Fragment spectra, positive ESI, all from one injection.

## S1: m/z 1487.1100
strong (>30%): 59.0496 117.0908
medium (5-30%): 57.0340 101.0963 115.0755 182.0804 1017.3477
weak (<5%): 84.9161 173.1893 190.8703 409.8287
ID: Small ions: 59.0496 C3H7O+, 57.0340 C3H5O+. Elutes at 345 s.

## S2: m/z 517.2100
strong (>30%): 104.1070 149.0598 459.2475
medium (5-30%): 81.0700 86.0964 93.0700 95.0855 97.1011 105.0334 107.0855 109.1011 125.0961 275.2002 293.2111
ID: Small ions: 104.1070 C5H14NO+, 95.0855 C7H11+, 93.0700 C7H9+. Commonly read as 104.1070 (choline), though other structures fit. Elutes at 242 s.

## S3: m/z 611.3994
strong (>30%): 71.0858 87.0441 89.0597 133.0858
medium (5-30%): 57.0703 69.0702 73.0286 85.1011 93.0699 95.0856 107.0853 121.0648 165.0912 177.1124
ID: Small ions: 89.0597 C4H9O2+, 87.0441 C4H7O2+, 71.0858 C5H11+. Commonly read as 89.0597 (polyethylene glycol unit), though other structures fit. Candidate ion formulas, none certain: C30H59O12+ 0.13. Elutes at 253 s.

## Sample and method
Organism: Homo sapiens
Acquired on: Q Exactive
Study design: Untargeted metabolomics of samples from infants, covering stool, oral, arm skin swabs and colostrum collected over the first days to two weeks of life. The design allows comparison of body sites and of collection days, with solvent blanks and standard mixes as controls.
Time: day 4
Method: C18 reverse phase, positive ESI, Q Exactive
Material: oral cavity swab
Extract: ethanol-water (9:1)
MassIVE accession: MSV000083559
